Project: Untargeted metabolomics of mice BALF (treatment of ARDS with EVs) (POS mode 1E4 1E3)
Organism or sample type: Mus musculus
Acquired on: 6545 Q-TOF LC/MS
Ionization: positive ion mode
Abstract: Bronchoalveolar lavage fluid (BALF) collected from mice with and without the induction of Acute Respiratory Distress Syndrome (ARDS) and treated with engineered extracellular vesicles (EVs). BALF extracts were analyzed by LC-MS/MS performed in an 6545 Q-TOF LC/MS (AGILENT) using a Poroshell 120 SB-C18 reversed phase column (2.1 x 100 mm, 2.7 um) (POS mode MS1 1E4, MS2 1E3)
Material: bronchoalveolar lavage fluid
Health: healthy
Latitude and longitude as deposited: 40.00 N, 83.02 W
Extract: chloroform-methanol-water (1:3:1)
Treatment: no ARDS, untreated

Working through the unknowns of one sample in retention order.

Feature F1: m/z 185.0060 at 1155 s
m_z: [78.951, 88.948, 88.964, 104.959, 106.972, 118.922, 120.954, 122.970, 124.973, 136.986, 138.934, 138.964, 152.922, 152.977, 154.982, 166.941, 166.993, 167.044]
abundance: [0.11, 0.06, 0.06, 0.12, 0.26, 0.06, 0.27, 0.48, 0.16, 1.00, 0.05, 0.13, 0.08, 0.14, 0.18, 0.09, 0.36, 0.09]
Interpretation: Likely inorganic or metal-containing ion.

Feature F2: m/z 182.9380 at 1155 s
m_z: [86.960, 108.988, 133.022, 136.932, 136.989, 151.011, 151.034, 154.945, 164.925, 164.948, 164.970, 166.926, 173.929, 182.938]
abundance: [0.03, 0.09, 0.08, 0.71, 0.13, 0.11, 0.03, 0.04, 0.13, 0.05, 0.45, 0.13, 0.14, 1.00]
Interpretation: Best ion formula, uncertain: C5H2ClNaO2P+. This scan alone may not settle the call.

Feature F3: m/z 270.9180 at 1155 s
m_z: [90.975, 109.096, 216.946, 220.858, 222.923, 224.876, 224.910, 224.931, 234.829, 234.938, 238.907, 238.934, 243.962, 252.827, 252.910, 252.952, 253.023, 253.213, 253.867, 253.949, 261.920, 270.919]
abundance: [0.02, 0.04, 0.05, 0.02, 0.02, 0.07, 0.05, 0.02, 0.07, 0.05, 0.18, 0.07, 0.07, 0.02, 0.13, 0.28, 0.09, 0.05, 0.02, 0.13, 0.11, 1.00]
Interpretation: Likely inorganic or metal-containing ion.

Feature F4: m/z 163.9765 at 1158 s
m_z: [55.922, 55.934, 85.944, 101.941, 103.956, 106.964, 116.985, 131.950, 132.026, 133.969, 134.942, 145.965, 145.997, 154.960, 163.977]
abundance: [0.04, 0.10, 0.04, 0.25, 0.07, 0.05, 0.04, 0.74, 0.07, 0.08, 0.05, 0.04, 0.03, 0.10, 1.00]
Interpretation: Likely inorganic or metal-containing ion.

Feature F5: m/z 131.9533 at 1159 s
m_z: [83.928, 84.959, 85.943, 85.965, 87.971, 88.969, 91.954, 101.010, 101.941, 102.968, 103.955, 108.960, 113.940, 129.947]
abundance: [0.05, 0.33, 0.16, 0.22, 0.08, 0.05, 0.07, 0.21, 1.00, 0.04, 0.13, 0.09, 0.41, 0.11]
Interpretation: Likely inorganic or metal-containing ion.

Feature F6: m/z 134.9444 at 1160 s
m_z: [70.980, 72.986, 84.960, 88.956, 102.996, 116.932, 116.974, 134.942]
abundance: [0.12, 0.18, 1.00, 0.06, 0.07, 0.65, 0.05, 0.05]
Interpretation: Likely inorganic or metal-containing ion.

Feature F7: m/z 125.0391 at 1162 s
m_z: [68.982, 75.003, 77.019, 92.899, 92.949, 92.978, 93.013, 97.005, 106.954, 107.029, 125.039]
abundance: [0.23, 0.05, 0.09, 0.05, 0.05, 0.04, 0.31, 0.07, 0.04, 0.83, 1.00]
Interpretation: Reads as aluminium adduct ion (AlC2H10O4+).

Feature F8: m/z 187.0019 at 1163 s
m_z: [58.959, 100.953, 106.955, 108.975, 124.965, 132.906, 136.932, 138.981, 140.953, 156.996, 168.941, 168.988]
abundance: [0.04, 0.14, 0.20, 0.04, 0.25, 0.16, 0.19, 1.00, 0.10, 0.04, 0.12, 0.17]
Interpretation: Likely inorganic or metal-containing ion.

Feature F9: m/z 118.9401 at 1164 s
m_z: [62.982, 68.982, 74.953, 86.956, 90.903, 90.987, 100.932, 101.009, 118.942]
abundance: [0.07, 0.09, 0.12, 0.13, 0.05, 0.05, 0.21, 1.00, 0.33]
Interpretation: Likely inorganic or metal-containing ion.

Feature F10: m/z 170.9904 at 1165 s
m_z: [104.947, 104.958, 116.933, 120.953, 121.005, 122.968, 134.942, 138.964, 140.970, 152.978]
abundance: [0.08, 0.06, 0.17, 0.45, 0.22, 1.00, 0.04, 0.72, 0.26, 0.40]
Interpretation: Likely inorganic or metal-containing ion.

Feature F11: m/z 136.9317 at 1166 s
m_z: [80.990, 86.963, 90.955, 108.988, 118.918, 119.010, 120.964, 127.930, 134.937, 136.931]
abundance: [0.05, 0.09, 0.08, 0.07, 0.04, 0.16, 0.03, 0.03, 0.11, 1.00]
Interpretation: Likely inorganic or metal-containing ion.

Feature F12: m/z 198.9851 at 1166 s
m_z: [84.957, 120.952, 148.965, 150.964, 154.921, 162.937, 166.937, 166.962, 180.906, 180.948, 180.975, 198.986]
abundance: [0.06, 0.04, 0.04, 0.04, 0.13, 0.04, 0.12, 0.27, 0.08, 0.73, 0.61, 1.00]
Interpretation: Likely inorganic or metal-containing ion.

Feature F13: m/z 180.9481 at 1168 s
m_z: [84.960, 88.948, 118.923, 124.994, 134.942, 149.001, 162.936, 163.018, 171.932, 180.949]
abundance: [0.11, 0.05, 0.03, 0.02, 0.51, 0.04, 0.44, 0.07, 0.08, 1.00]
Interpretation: Likely inorganic or metal-containing ion.

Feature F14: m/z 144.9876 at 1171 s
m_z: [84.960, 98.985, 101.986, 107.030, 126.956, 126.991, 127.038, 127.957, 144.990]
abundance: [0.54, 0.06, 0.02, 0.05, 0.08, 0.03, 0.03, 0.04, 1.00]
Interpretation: Likely inorganic or metal-containing ion.

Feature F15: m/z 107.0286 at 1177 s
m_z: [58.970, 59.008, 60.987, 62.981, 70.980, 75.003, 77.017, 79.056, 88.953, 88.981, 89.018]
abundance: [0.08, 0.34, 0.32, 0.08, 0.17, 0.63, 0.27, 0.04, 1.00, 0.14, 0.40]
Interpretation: Neutral losses: H2O to 89.018, CH2O to 77.017, CH4O to 75.003, C2H6O to 60.987. No confident formula. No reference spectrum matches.

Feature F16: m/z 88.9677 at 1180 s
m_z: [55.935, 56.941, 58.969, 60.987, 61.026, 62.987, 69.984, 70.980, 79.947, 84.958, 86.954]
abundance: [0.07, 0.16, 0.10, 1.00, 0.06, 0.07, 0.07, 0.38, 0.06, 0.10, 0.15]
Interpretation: Likely inorganic or metal-containing ion.

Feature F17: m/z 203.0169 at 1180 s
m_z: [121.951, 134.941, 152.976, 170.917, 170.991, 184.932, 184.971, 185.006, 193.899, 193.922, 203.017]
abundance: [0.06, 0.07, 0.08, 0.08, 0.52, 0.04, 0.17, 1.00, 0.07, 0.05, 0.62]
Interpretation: Likely inorganic or metal-containing ion. This scan alone may not settle the call.

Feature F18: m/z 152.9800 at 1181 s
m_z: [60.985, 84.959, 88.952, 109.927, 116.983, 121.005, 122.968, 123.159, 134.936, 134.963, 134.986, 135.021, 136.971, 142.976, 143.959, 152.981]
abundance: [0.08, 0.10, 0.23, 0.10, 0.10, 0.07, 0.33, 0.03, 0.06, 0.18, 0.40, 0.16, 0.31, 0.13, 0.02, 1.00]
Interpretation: Likely inorganic or metal-containing ion.

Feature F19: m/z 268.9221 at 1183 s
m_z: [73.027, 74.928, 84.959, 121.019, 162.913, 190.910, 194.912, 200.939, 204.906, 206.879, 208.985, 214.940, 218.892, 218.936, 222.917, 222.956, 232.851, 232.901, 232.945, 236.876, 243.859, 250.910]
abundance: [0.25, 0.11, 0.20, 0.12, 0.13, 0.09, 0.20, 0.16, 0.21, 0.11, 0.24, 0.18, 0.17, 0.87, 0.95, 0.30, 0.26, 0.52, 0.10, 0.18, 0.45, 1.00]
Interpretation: Likely inorganic or metal-containing ion.

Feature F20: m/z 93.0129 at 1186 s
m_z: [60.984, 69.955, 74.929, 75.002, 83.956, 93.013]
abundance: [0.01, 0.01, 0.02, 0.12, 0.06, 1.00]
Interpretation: Likely inorganic or metal-containing ion.

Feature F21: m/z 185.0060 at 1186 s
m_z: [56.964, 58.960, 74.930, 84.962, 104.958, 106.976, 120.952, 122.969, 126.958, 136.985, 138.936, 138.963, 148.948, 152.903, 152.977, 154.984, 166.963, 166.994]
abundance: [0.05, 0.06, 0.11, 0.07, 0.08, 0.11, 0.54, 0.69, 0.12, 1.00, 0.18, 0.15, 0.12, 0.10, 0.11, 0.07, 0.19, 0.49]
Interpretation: Likely inorganic or metal-containing ion.

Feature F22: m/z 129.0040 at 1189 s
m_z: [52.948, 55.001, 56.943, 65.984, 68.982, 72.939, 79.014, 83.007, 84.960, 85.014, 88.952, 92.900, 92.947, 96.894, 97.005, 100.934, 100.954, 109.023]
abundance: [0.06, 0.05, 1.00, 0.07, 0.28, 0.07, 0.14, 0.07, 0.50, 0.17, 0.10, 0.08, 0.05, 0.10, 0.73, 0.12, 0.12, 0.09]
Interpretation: Likely inorganic or metal-containing ion.
